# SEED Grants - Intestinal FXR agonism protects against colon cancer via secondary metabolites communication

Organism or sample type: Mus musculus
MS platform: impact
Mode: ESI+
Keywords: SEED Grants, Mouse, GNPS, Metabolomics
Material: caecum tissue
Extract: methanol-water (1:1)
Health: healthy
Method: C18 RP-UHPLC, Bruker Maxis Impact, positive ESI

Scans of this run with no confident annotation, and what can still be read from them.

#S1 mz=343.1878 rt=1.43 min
++++ (50-100%): m/z 284.1395 [C16H18N3O2+],153.0661 [C7H9N2O2+],130.0649 [C9H8N+]
+++ (15-50%): m/z 343.1879 [precursor],155.0810 [C7H11N2O2+],132.0799 [C9H10N+]
++ (4-15%): m/z 326.1588,239.1199,197.1035 [C8H13N4O2+],170.0604 [C11H8NO+]
What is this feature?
[M+H]+ of C17H22N6O2; a weak lead is NC(N)=NCCCC1NC(=O)C(Cc2c[nH]c3ccccc23)NC1=O or something close to it. Class: Indoles and derivatives. Estimated probability 0.53.
Candidates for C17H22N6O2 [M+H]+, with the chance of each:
- 0.53 NC(N)=NCCCC1NC(=O)C(Cc2c[nH]c3ccccc23)NC1=O
- 0.47 other

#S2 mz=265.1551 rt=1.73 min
++++ (50-100%): m/z 120.0802 [C8H10N+],91.0544 [C7H7+]
+++ (15-50%): m/z 175.0849,166.0853 [C9H12NO2+],130.0638,121.0866 [C5H13O3+]
++ (4-15%): m/z 176.0859,144.0820,127.0514,103.0532 [C8H7+]
What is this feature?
Ion C14H21N2O3+, likely [M+H]+ of C14H20N2O3; structure open. Class: Carboxylic acids and derivatives. Estimated probability 0.78.

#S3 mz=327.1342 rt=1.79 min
++++ (50-100%): m/z 136.0757 [C8H10NO+]
+++ (15-50%): m/z 107.0494 [C7H7O+]
++ (4-15%): m/z 254.1164 [C16H16NO2+],221.0924 [C11H13N2O3+],167.0214,146.0576,137.0798,119.0522,116.9667,108.0535
Which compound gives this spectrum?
Ion C18H19N2O4+, likely [M+H]+ of C18H18N2O4; structure open. Class: Carboxylic acids and derivatives. Estimated probability 0.84.
Candidates, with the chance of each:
- 0.47 O=C1NC(Cc2ccc(O)cc2)C(=O)NC1Cc1ccc(O)cc1 as [M+H]+
- 0.04 Tyr-Tyr, NC(Cc1ccc(O)cc1)C(=O)NC(Cc1ccc(O)cc1)C(=O)O as [M+H-H2O]+
- 0.49 other

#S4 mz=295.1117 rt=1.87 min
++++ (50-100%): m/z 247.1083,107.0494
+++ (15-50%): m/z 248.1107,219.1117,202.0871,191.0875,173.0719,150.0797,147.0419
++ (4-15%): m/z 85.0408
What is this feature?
Precursor loses CH4S to 247.1083. By mass alone: 107.0494 C7H7O+.

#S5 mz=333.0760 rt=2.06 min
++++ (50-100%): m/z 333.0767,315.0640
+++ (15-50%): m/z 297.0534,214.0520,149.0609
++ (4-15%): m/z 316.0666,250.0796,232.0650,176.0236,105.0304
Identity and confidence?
Precursor loses H2O to 315.0640, 2 H2O to 297.0534.

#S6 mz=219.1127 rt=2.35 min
++++ (50-100%): m/z 120.0804 [C8H10N+]
+++ (15-50%): m/z 103.0549 [C8H7+]
++ (4-15%): m/z 146.0972,129.0708,128.0599,121.0836,118.0635,113.0330,91.0547 [C7H7+]
+ (0-4%): m/z 93.0714
What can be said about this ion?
Ion C12H15N2O2+, likely [M+H]+ of C12H14N2O2; structure open. Class: Carboxylic acids and derivatives. A better scan would help confirm this. Estimated probability 0.93.
Candidates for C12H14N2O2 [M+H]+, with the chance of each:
- 0.40 Cyclo(L-Phe-Ala), CC1NC(=O)C(Cc2ccccc2)NC1=O
- 0.60 other

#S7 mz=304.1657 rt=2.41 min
++++ (50-100%): m/z 188.0706 [C11H10NO2+]
+++ (15-50%): m/z 159.0917 [C10H11N2+],146.0611
++ (4-15%): m/z 189.0740,170.0600 [C11H8NO+],160.0923,147.0643,144.0804 [C10H10N+],142.0653 [C10H8N+],132.0810 [C9H10N+]
What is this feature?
[M+H]+ of C16H21N3O3; a weak lead is Val-trp, CC(C)C(N)C(=O)NC(Cc1c[nH]c2ccccc12)C(=O)O or something close to it. Class: Carboxylic acids and derivatives. Estimated probability 0.62.
Candidates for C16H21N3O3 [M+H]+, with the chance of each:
- 0.62 Val-trp, CC(C)C(N)C(=O)NC(Cc1c[nH]c2ccccc12)C(=O)O
- 0.07 2-(2-aminopentanoylamino)-3-(1H-indol-3-yl)propanoic acid, CCCC(N)C(=O)NC(Cc1c[nH]c2ccccc12)C(=O)O
- 0.04 tryptophylvaline, CC(C)C(NC(=O)C(N)Cc1c[nH]c2ccccc12)C(=O)O
- 0.27 other

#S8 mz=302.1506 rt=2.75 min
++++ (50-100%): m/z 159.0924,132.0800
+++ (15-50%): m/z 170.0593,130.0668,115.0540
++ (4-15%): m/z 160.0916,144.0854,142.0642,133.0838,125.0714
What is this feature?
Ion formula probably C16H20N3O3+. A better scan would help confirm this.

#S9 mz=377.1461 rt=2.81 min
++++ (50-100%): m/z 243.0879 [C12H11N4O2+]
+++ (15-50%): m/z 377.1465 [precursor]
++ (4-15%): m/z 296.1239 [C13H18N3O5+],261.1387,216.0792,172.0833,170.1189,155.0879,149.0612,120.0797 [C8H10N+]
What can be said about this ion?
Tentatively Riboflavin, Cc1cc2nc3c(=O)[nH]c(=O)nc-3n(CC(O)C(O)C(O)CO)c2cc1C (C17H20N4O6, [M+H]+). Class: Pteridines and derivatives. Estimated probability 0.58.
Candidates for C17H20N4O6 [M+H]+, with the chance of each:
- 0.58 Riboflavin, Cc1cc2nc3c(=O)[nH]c(=O)nc-3n(CC(O)C(O)C(O)CO)c2cc1C
- 0.05 Cc1ccc2c(nc3c(=O)[nH]c(=O)nc-3n2CC(O)C(O)C(O)CO)c1C
- 0.37 other

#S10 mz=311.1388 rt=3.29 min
++++ (50-100%): m/z 136.0752 [C8H10NO+],120.0802 [C8H10N+],107.0490 [C7H7O+]
+++ (15-50%): m/z 238.1222 [C16H16NO+],146.0608 [C9H8NO+],119.0490 [C8H7O+],114.0420
++ (4-15%): m/z 205.0969 [C11H13N2O2+],113.0348 [C4H5N2O2+],91.0545 [C7H7+]
What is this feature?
[M+H]+ of C18H18N2O3; probably cyclo(L-Tyr-Phe), O=C1NC(Cc2ccc(O)cc2)C(=O)NC1Cc1ccccc1 or a near isomer. Class: Carboxylic acids and derivatives. Estimated probability 0.74.
Candidates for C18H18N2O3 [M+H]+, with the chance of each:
- 0.74 cyclo(L-Tyr-Phe), O=C1NC(Cc2ccc(O)cc2)C(=O)NC1Cc1ccccc1
- 0.26 other

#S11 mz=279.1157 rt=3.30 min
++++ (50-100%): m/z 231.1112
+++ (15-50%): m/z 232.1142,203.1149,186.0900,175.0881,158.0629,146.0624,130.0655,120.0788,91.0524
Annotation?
The ion is C14H19N2O2S+. A better scan would help confirm this.

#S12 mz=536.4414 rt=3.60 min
++++ (50-100%): m/z 536.4423 [precursor],279.1711,120.0811 [C8H10N+]
+++ (15-50%): m/z 519.4147 [C31H55N2O4+],449.3435,448.3408 [C27H46NO4+]
++ (4-15%): m/z 520.4133,337.2516,233.1620,156.0747
Annotation?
Ion formula probably C31H58N3O4+. Estimated probability 0.59.

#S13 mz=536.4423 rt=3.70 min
++++ (50-100%): m/z 536.4399 [precursor]
+++ (15-50%): m/z 519.4143 [C31H55N2O4+],448.3412 [C27H46NO4+]
++ (4-15%): m/z 520.4148,465.3670 [C27H49N2O4+],449.3464
+ (0-4%): m/z 462.3531,450.3484,372.0998,356.1231
Which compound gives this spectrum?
Ion C31H58N3O4+, likely [M+H]+ of C31H57N3O4; structure open. Estimated probability 0.85.
Candidates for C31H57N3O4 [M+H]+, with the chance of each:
- 0.13 CC(CCC(=O)NCCCNCCCCN)C1CCC2C3C(O)C(O)C4CC(O)CCC4(C)C3CCC12C (in silico)
- 0.03 Spermidine-CA, CC(CCC(=O)NCCCNCCCCN)C1CCC2C3C(O)CC4CC(O)CCC4(C)C3CC(O)C12C (in silico)
- 0.84 other

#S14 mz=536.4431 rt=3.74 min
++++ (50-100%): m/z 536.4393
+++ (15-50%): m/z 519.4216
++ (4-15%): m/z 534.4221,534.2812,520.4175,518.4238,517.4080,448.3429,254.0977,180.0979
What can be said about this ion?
Ion formula probably C31H58N3O4+. A better scan would help confirm this.

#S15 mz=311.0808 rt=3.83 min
++++ (50-100%): m/z 156.0766 [C6H10N3O2+ (piece *Nc1cc(OC)nc(OC)n1)]
+++ (15-50%): m/z 311.0804 [precursor],156.0112 [C6H6NO2S+ (piece *S(=O)(=O)c1ccc(N)cc1)],108.0442 [C6H6NO+]
++ (4-15%): m/z 245.1033 [C12H13N4O2+],218.0225 [C6H8N3O4S+ (piece *S(=O)(=O)Nc1cc(OC)nc(OC)n1)],173.0580 [C9H7N3O+•],157.0797,154.0608 [C6H8N3O2+ (piece *Nc1cc(OC)nc(OC)n1)],92.0494 [C6H6N+ (piece *c1ccc(N)cc1)]
What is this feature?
[M+H]+ of C12H14N4O4S, probably Sulfadimethoxine, COc1cc(NS(=O)(=O)c2ccc(N)cc2)nc(OC)n1. Class: Benzene and substituted derivatives. Estimated probability 0.79.
Candidates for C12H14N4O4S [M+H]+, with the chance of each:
- 0.79 Sulfadimethoxine, COc1cc(NS(=O)(=O)c2ccc(N)cc2)nc(OC)n1
- 0.09 sulphamoprine, COc1cc(OC)nc(NS(=O)(=O)c2ccc(N)cc2)n1
- 0.05 Sulfadoxine, COc1ncnc(NS(=O)(=O)c2ccc(N)cc2)c1OC
- 0.07 other

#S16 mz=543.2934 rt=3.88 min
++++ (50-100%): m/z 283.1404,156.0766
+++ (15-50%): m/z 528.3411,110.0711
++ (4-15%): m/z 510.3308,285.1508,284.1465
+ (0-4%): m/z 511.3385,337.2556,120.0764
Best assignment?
By mass alone: 156.0766 C6H10N3O2+, 110.0711 C5H8N3+. Possible markers: 110.0711 (histidine immonium).

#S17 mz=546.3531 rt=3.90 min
++++ (50-100%): m/z 546.3536 [precursor],156.0759 [C6H10N3O2+]
+++ (15-50%): m/z 528.3466,283.1420 [C14H21NO5+•],110.0704 [C5H8N3+]
++ (4-15%): m/z 510.3308 [C30H44N3O4+],288.1251,254.1148,157.0811,111.0705
Identity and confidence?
Ion C30H48N3O6+, likely [M+H]+ of C30H47N3O6; structure open. Class: Steroids and steroid derivatives. Estimated probability 0.79.

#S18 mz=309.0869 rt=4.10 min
++++ (50-100%): m/z 263.0810 [C16H11N2O2+]
+++ (15-50%): m/z 264.0831,206.0835 [C14H10N2+•]
++ (4-15%): m/z 281.0943,235.0835,234.0747,221.0742,208.0941,207.0902,180.0771
Best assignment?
[M+H]+ of C17H12N2O4, probably Flazin, O=C(O)c1cc2c([nH]c3ccccc32)c(-c2ccc(CO)o2)n1. Class: Harmala alkaloids. Estimated probability 0.78.
Candidates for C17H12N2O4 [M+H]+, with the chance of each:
- 0.78 Flazin, O=C(O)c1cc2c([nH]c3ccccc32)c(-c2ccc(CO)o2)n1
- 0.22 other

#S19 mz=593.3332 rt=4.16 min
++++ (50-100%): m/z 344.1723 [C19H24N2O4+•]
+++ (15-50%): m/z 593.3328 [precursor],469.2552 [C26H35N3O5+•],468.2487 [C26H34N3O5+],345.1768,343.1651 [C19H23N2O4+]
++ (4-15%): m/z 470.2601
+ (0-4%): m/z 346.1795
What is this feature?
Ion C33H45N4O6+, likely [M+H]+ of C33H44N4O6; structure open. Class: Tetrapyrroles and derivatives. Estimated probability 0.74.
Candidates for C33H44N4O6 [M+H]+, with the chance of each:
- 0.16 CCC1=C(C)C(Cc2[nH]c(C=C3N=C(CC4NC(=O)C(C)C4CC)C(C)=C3CCC(=O)O)c(CCC(=O)O)c2C)NC1=O (in silico)
- 0.84 other

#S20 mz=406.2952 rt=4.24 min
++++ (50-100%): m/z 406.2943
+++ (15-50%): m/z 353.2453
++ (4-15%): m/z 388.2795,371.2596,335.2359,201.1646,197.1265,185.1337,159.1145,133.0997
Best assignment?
The ion is C24H40NO4+.

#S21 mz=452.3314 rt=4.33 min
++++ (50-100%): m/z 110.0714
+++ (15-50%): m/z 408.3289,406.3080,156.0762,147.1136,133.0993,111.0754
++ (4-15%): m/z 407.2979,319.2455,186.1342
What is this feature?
By mass alone: 156.0762 C6H10N3O2+, 110.0714 C5H8N3+. Possible markers: 110.0714 (histidine immonium).

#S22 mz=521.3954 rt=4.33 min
++++ (50-100%): m/z 521.3950 [precursor],503.3815 [C30H51N2O4+],485.3725 [C30H49N2O3+],130.0853 [C6H12NO2+]
+++ (15-50%): m/z 504.3845,469.3418 [C29H45N2O3+],339.2686,321.2552,227.1800 [C17H23+],147.1145
What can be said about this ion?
Ion C30H53N2O5+, likely [M+H]+ of C30H52N2O5; structure open. Class: Steroids and steroid derivatives. Estimated probability 0.77.
Candidates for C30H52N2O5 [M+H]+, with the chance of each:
- 0.11 Lys-CDCA, CC(CCC(=O)NC(CCCCN)C(=O)O)C1CCC2C3C(O)CC4CC(O)CCC4(C)C3CCC12C
- 0.04 CC(CCC(=O)NCCCCC(N)C(=O)O)C1CCC2C3C(O)CC4CC(O)CCC4(C)C3CCC12C (in silico)
- 0.03 CC(CCC(=O)NCCCCC(N)C(=O)O)C1CCC2C3CC(O)C4CC(O)CCC4(C)C3CCC12C (in silico)
- 0.82 other

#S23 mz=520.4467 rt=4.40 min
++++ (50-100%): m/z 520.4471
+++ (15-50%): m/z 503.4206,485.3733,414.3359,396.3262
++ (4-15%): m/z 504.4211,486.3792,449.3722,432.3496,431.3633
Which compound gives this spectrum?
Ion C31H58N3O3+, likely [M+H]+ of C31H57N3O3; structure open.

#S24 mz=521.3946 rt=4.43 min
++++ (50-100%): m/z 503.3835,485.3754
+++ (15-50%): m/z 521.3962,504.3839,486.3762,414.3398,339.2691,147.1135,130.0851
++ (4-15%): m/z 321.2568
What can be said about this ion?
The ion is C30H53N2O5+. A better scan would help confirm this.

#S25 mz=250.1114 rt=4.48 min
++++ (50-100%): m/z 182.0495 [C6H8N5S+]
+++ (15-50%): m/z 165.0208,134.0457 [C5H4N5+]
++ (4-15%): m/z 184.0411,183.0529,167.0206,166.9667,152.0552,149.9974,116.0017
What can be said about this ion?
Ion C11H16N5S+, likely [M+H]+ of C11H15N5S; structure open. A better scan would help confirm this. Estimated probability 0.86.
Candidates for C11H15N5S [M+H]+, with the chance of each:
- 0.13 N-(3-methylbut-2-enyl)-2-methylsulfanyl-7H-purin-6-amine, CSc1nc(NCC=C(C)C)c2[nH]cnc2n1
- 0.87 other

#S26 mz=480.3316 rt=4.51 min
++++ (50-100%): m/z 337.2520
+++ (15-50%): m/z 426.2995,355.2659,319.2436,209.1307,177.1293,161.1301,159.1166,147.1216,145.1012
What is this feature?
The ion is C27H46NO6+.

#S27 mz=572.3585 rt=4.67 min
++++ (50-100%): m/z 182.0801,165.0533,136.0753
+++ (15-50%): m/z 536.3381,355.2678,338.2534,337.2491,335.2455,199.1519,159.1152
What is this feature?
[M+H]+ of C33H49NO7; probably Tyr-CA, CC(CCC(=O)NC(Cc1ccc(O)cc1)C(=O)O)C1CCC2C3C(O)CC4CC(O)CCC4(C)C3CC(O)C12C or a near isomer.

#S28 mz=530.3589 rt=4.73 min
++++ (50-100%): m/z 530.3585 [precursor],512.3483 [C30H46N3O4+],156.0764 [C6H10N3O2+]
+++ (15-50%): m/z 513.3517,495.3404,494.3382 [C30H44N3O3+],110.0713 [C5H8N3+]
++ (4-15%): m/z 448.3355,211.1486 [C16H19+],157.0770
Best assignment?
[M+H]+ of C30H47N3O5; probably His-DCA, CC(CCC(=O)NC(Cc1cnc[nH]1)C(=O)O)C1CCC2C3CCC4CC(O)CCC4(C)C3CC(O)C12C or a near isomer. Class: Steroids and steroid derivatives. Estimated probability 0.73.

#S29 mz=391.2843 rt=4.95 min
++++ (50-100%): m/z 355.2629 [C24H35O2+]
+++ (15-50%): m/z 373.2727 [C24H37O3+],356.2670,337.2511 [C24H33O+],213.1634 [C16H21+],199.1486 [C15H19+],159.1161 [C12H15+],145.1016 [C11H13+],133.1010 [C10H13+]
++ (4-15%): m/z 161.1321 [C12H17+]
Best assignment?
[M+H-H2O]+ of C24H40O5; probably cholic acid, CC(CCC(=O)O)C1CCC2C3C(O)CC4CC(O)CCC4(C)C3CC(O)C12C or a near isomer. Class: Steroids and steroid derivatives. Estimated probability 0.74.
Candidates, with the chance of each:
- 0.35 cholic acid, CC(CCC(=O)O)C1CCC2C3C(O)CC4CC(O)CCC4(C)C3CC(O)C12C as [M+H-H2O]+
- 0.04 CC(CCC(=O)O)C1CCC2C3CCC4CC(O)CCC4(C)C34OC4CC12C as [M+H]+
- 0.04 3beta-Hydroxy-11-oxo-5beta-cholan-24-oic Acid, CC(CCC(=O)O)C1CCC2C3CCC4CC(O)CCC4(C)C3C(=O)CC12C as [M+H]+
- 0.04 CC(CCC(=O)O)C1CCC2C3C(O)CC4CC(O)CCC4(C)C3C(O)CC12C as [M+H-H2O]+
- 0.04 3alpha,12alpha,15alpha-Trihydroxy-5beta-cholan-24-oic Acid, CC(CCC(=O)O)C1CC(O)C2C3CCC4CC(O)CCC4(C)C3CC(O)C12C as [M+H-H2O]+
- 0.49 other

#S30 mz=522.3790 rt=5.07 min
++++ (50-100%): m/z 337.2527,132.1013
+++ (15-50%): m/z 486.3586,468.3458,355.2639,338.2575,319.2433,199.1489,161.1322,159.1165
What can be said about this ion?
The ion is C30H52NO6+. A better scan would help confirm this.

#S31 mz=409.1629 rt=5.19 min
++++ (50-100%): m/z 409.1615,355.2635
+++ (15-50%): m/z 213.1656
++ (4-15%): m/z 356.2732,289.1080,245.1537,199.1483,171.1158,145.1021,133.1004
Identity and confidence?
Ion formula probably C22H26NaO6+. A better scan would help confirm this.

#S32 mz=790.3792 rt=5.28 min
++++ (50-100%): m/z 387.1796 [C22H27O6+],121.0637 [C8H9O+],105.0702 [C8H9+]
+++ (15-50%): m/z 409.1650 [C24H25O6+],388.1805,267.1230 [C14H19O5+],147.0643 [C6H11O4+]
++ (4-15%): m/z 136.0740,129.0541 [C6H9O3+],120.0777
What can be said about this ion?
Tentatively Cc1ccc(C2OC3COC(c4ccc(C)cc4)OC3C(C(O)CO)O2)cc1 (C22H26O6, [2M+NH4]+). This ion alone may not settle the call. Estimated probability 0.53.

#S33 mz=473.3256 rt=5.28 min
++++ (50-100%): m/z 187.1471 [C14H19+]
+++ (15-50%): m/z 233.1538 [C15H21O2+],201.1627 [C15H21+],199.1461,185.1337,175.1481 [C13H19+],173.1324 [C13H17+],161.1305,159.1149,145.1021
Annotation?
Ion C29H45O5+, likely [M+H]+ of C29H44O5; structure open. Estimated probability 0.85.

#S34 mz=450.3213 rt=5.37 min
++++ (50-100%): m/z 414.2993 [C26H40NO3+],339.2684 [C24H35O+]
+++ (15-50%): m/z 415.3023,340.2708,321.2583 [C24H33+],229.1575 [C16H21O+],215.1788 [C16H23+],211.1467,201.1633 [C15H21+],147.1164 [C11H15+]
Best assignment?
[M+H]+ of C26H43NO5, probably Glycoursodeoxycholic acid, CC(CCC(=O)NCC(=O)O)C1CCC2C3C(O)CC4CC(O)CCC4(C)C3CCC12C. Class: Steroids and steroid derivatives. Estimated probability 0.82.
Candidates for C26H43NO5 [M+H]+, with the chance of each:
- 0.82 Glycoursodeoxycholic acid, CC(CCC(=O)NCC(=O)O)C1CCC2C3C(O)CC4CC(O)CCC4(C)C3CCC12C
- 0.03 glycodeoxycholic acid, CC(CCC(=O)NCC(=O)O)C1CCC2C3CCC4CC(O)CCC4(C)C3CC(O)C12C
- 0.15 other
